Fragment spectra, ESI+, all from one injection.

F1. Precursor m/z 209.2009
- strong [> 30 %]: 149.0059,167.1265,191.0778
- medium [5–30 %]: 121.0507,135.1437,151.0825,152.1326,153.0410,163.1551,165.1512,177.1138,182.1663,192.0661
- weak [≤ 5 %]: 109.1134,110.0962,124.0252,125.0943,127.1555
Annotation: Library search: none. Formula: undetermined. Retention time: 787 s.

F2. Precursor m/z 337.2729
- strong [> 30 %]: 337.2736 [precursor]
- medium [5–30 %]: 95.0852 [C7H11+],109.1011 [C8H13+],123.1168 [C9H15+],245.2264 [C18H29+ (loss of C3H8O3)],263.2369 [C18H31O+ (loss of C3H6O2)]
- weak [≤ 5 %]: 93.0694 [C7H9+],97.1010 [C7H13+],107.0854 [C8H11+],111.1168 [C8H15+],119.0854 [C9H11+],121.1011 [C9H13+],133.1012 [C10H13+],135.1169 [C10H15+],137.1324 [C10H17+],147.1169 [C11H15+],149.1324 [C11H17+],151.1480 [C11H19+],161.1324 [C12H17+],163.1482 [C12H19+],175.1480 [C13H19+],189.1640 [C14H21+]
Annotation: Tentatively the lipid MG 18:2 (C21H38O4, [M+H-H2O]+). Estimated probability 0.65. Retention time: 511 s.

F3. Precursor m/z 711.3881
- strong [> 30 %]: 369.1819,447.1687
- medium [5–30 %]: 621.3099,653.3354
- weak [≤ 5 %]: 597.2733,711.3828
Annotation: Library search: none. Formula: undetermined. Retention time: 577 s.

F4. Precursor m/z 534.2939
- strong [> 30 %]: 104.1067 [C5H14NO+],475.2210 [C21H41KO7P+ (loss of C3H9N)]
- medium [5–30 %]: 198.0888,534.2967 [precursor]
- weak [≤ 5 %]: 184.0732
Annotation: Tentatively the lipid LPC 16:0 (C24H50NO7P, [M+K]+). Estimated probability 0.51. Retention time: 450 s.

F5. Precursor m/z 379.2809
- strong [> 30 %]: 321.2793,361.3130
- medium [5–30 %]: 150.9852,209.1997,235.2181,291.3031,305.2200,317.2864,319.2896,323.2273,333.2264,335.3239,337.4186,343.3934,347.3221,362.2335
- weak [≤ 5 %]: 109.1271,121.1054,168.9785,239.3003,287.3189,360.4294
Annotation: Tentative composition C21H40NaO4+. Much of the strong signal is not assigned to this ion. Retention time: 584 s.

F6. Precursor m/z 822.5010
- strong [> 30 %]: 368.1307 [C27H16N2+•],586.3356 [C34H47N2NaO5+•],604.3467 [C34H49N2NaO6+•],766.5197
- medium [5–30 %]: 325.1633,382.1695,386.1780 [C28H22N2+•],588.3693 [C37H50NO5+],763.5436,765.5210
- weak [≤ 5 %]: 270.1618,282.1544,370.2067,479.3705,548.3575,601.3527 [C38H49O6+],804.6089
Annotation: C48H69N3NaO7+; most likely C48H69N3O7 as [M+Na]+. No structure assigned. This scan alone may not settle the call. Estimated probability 0.83. Retention time: 811 s.
Ranked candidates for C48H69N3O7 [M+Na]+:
  0.05 CC(C)(C)c1cc(Cn2c(=O)n(Cc3cc(C(C)(C)C)c(O)c(C(C)(C)C)c3)c(=O)n(Cc3cc(C(C)(C)C)c(O)c(C(C)(C)CO)c3)c2=O)cc(C(C)(C)C)c1O (in silico)
  0.03 CC(C)(C)c1cc(Cn2c(=O)n(Cc3cc(C(C)(C)C)c(O)c(C(C)(C)C)c3)c(=O)n(C(O)c3cc(C(C)(C)C)c(O)c(C(C)(C)C)c3)c2=O)cc(C(C)(C)C)c1O (in silico)
  0.03 CC(C)(C)c1cc(Cn2c(=O)n(Cc3cc(C(C)(C)C)c(O)c(C(C)(C)C)c3)c(=O)n(Cc3cc(C(C)(C)C)c(O)c(C(C)(C)C)c3O)c2=O)cc(C(C)(C)C)c1O (in silico)
  0.89 not listed

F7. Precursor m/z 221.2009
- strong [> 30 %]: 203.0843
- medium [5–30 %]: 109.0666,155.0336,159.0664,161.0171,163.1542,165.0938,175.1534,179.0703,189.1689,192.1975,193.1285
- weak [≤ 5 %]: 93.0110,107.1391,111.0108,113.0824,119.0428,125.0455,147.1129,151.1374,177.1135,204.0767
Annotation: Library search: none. Formula: undetermined. Retention time: 660 s.

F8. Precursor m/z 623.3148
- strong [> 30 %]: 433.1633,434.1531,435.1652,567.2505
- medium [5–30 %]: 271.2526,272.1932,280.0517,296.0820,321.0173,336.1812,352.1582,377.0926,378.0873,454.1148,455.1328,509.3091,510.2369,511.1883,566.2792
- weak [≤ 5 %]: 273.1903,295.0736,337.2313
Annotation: Tentative composition C33H51O7P2+. The selected precursor is its M+2 isotope peak. Retention time: 718 s.

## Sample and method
Mass spectrometer: LTQ Velos ETD
Study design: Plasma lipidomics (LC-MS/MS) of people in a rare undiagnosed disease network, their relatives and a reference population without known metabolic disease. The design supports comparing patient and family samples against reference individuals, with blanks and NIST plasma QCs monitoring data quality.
Method: LC-MS/MS lipidomics positive mode
Run type: pooled QC
Data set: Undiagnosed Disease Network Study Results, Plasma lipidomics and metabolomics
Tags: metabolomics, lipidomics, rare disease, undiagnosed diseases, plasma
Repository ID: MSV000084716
